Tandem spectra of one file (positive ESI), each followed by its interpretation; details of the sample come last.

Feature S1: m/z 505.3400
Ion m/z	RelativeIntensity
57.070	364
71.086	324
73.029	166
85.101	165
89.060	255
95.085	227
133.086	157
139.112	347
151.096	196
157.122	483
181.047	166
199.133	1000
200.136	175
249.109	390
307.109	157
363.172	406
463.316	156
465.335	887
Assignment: By mass alone: 95.085 C7H11+, 89.060 C4H9O2+, 73.029 C3H5O2+, 71.086 C5H11+, 57.070 C4H9+. RT = 5.5 min

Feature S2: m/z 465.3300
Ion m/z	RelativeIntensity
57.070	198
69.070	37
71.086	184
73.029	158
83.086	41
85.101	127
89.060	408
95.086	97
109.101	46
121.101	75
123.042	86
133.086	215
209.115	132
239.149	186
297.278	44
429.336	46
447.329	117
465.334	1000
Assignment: By mass alone: 89.060 C4H9O2+, 85.101 C6H13+, 73.029 C3H5O2+, 71.086 C5H11+, 57.070 C4H9+. RT = 5.5 min

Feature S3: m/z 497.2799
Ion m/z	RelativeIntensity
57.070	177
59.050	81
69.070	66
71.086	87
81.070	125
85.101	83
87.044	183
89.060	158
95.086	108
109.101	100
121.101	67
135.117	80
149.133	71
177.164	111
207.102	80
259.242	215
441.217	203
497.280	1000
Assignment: Ion C28H43NaO4P+, likely [M+Na]+ of C28H43O4P; structure open. Another ion of the same compound would help confirm this. (p = 0.81). RT = 5.4 min

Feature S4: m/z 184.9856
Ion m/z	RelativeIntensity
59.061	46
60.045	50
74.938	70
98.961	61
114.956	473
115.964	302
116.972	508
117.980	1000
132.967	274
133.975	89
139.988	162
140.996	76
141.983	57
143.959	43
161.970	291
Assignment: Reads as inorganic or metal-containing ion. (p = 0.80). RT = 5.5 min

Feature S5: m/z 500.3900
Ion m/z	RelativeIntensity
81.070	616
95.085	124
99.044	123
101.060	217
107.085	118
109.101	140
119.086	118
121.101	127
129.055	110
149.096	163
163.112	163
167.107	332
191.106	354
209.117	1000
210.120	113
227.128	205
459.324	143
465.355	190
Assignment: Mass differences fit H2O + NH3 to 465.355. By mass alone: 121.101 C9H13+, 109.101 C8H13+, 107.085 C8H11+, 95.085 C7H11+, 81.070 C6H9+. RT = 5.5 min

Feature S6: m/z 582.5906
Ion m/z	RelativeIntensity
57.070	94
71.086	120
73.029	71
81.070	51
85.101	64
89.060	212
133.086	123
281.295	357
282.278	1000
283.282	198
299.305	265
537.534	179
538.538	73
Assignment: Ion formula probably C36H76N3O2+. (p = 0.58). RT = 5.5 min.
Ranked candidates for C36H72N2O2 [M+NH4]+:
N-[2-(hexadecanoylamino)ethyl]octadecanamide, CCCCCCCCCCCCCCCCCC(=O)NCCNC(=O)CCCCCCCCCCCCCCC (0.16)
none of these (0.84)

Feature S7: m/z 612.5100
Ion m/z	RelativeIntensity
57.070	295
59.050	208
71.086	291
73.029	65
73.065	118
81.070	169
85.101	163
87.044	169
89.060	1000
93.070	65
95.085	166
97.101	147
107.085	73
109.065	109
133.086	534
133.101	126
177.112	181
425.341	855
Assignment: By mass alone: 89.060 C4H9O2+, 87.044 C4H7O2+, 71.086 C5H11+, 59.050 C3H7O+, 57.070 C4H9+. RT = 5.5 min

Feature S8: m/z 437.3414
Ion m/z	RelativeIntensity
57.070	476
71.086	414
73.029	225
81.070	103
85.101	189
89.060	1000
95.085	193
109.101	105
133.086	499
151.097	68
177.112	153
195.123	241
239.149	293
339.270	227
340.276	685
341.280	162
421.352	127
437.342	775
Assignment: Ion formula probably C30H45O2+. Another ion of the same compound would help confirm this. (p = 0.88). RT = 5.5 min

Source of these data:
Organism: Homo sapiens
Instrument: Q Exactive
This injection: material: arm skin swab; method: C18 reverse phase, positive ESI, Q Exactive; time: day 3; extract: ethanol-water (9:1)
Repository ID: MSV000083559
